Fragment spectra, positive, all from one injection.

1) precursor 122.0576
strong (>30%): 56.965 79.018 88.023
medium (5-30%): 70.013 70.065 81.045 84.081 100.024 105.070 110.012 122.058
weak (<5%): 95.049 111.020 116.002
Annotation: Fragments with one fitting formula: 81.045 C4H5N2+, 70.065 C4H8N+. It comes off at 37 s.

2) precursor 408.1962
strong (>30%): 188.071 [C11H10NO2+]
medium (5-30%): 70.065 [C4H8N+] 84.081 [C5H10N+] 86.097 [C5H12N+] 120.081 [C8H10N+] 129.102 [C6H13N2O+] 136.076 [C8H10NO+] 146.060 [C9H8NO+] 166.072 166.086 [C9H12NO2+] 205.097 [C11H13N2O2+] 212.092 [C10H14NO4+ loss of C6H16N2O5] 229.119 [C10H17N2O4+ loss of C6H13NO5] 277.096 [C14H15NO5+•]
Annotation: Ion C16H30N3O9+, likely [M+H]+ of C16H29N3O9; structure open. This scan alone may not settle the call. It comes off at 43 s.
Possible structures for C16H29N3O9 [M+H]+ (probability): CC(C)CC(NC(=O)C(N)CC(=O)NC1OC(CO)C(O)C(O)C1O)C(=O)O (in silico) 0.09; CCC(C)C(NC(=O)C(N)CC(=O)NC1OC(CO)C(O)C(O)C1O)C(=O)O (in silico) 0.03; other 0.88

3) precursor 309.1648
strong (>30%): 72.081 [C4H10N+] 84.081 [C5H10N+] 120.081 [C8H10N+ loss of C4H15NO7] 128.071 [C6H10NO2+ loss of C6H15NO5] 130.086 [C6H12NO2+ from *CCCCC(N)C(=O)O] 225.124 [C11H17N2O3+ loss of CH8O4] 273.144 [C12H21N2O5+ loss of 2 H2O]
medium (5-30%): 70.065 [C4H8N+] 86.097 [C5H12N+] 146.118 [C7H16NO2+ loss of C5H9NO5] 166.086 [C9H12NO2+ loss of C3H13NO5] 191.118 [C11H15N2O+ loss of CH10O6] 264.123 291.156 [C12H23N2O6+ loss of H2O]
Annotation: [M+H]+ of C12H24N2O7, probably fructosyl-lysine, NC(CCCCNCC(=O)C(O)C(O)C(O)CO)C(=O)O. It comes off at 49 s.
Possible structures for C12H24N2O7 [M+H]+ (probability): fructosyl-lysine, NC(CCCCNCC(=O)C(O)C(O)C(O)CO)C(=O)O 0.79; NCCCCC(NCC(=O)C(O)C(O)C(O)CO)C(=O)O 0.04; other 0.17

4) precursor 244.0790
strong (>30%): 70.065 [C4H8N+ loss of C4H7NaO6] 72.081 [C4H10N+ loss of C4H5NaO6] 84.081 [C5H10N+ loss of C3H5NaO6] 86.096 [C5H12N+ loss of C3H3NaO6] 129.102 131.118 244.079 [precursor]
medium (5-30%): 84.044 [C4H6NO+ loss of C4H9NaO5] 114.091 [C6H12NO+ loss of C2H3NaO5] 130.086 [C6H12NO2+ loss of C2H3NaO4] 147.113 198.113 226.156 239.026
Annotation: Ion formula probably C8H15NNaO6+. This spectrum alone may not be enough to confirm it. It comes off at 56 s.
Possible structures for C8H15NO6 [M+Na]+ (probability): CN(C=O)C1C(O)OC(CO)C(O)C1O 0.13; N-acetylglucosamine, CC(=O)NC1C(O)OC(CO)C(O)C1O 0.05; other 0.82

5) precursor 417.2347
strong (>30%): 70.065 [C4H8N+] 72.081 [C4H10N+] 86.096 [C5H12N+] 203.103 [C8H15N2O4+] 230.070
medium (5-30%): 84.081 [C5H10N+] 110.071 [C5H8N3+] 116.071 [C5H10NO2+] 129.102 [C6H13N2O+] 143.118 [C7H15N2O+] 217.118 [C9H17N2O4+] 229.118 [C10H17N2O4+ loss of C8H16N2O3] 244.079 [C8H12N4O5+•] 248.080
Annotation: Ion C18H33N4O7+, likely [M+H]+ of C18H32N4O7; structure open. This scan alone may not settle the call. It comes off at 57 s.

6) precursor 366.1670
strong (>30%): 86.060 [C4H8NO+] 86.096 [C5H12N+] 110.071 [C5H8N3+] 120.081 [C8H10N+] 128.107 [C7H14NO+] 132.102 [C6H14NO2+] 136.076 [C8H10NO+] 203.139 [C9H19N2O3+ loss of C8H5NO3] 245.149 [C11H21N2O4+ loss of C6H3NO2]
medium (5-30%): 70.065 [C4H8N+] 116.071 [C5H10NO2+] 173.092 [C7H13N2O3+ loss of C10H11NO3] 281.149 [C14H21N2O4+ loss of C3H3NO2] 321.123
Annotation: Ion C17H24N3O6+, likely [M+H]+ of C17H23N3O6; structure open. This scan alone may not settle the call. It comes off at 57 s.

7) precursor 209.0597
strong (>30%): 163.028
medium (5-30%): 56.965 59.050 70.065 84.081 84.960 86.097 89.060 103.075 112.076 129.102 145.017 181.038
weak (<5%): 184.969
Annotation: Fragments with one fitting formula: 129.102 C6H13N2O+, 112.076 C6H10NO+, 103.075 C5H11O2+, 89.060 C4H9O2+, 86.097 C5H12N+, 84.081 C5H10N+, 70.065 C4H8N+, 59.050 C3H7O+. It comes off at 59 s.

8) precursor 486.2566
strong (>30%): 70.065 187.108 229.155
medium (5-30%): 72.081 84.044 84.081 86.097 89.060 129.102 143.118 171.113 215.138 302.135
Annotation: Fragments with one fitting formula: 143.118 C7H15N2O+, 129.102 C6H13N2O+, 89.060 C4H9O2+, 86.097 C5H12N+, 84.081 C5H10N+, 84.044 C4H6NO+, 72.081 C4H10N+, 70.065 C4H8N+. It comes off at 78 s.

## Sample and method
Source: Homo sapiens
Mass spectrometer: Q Exactive
Study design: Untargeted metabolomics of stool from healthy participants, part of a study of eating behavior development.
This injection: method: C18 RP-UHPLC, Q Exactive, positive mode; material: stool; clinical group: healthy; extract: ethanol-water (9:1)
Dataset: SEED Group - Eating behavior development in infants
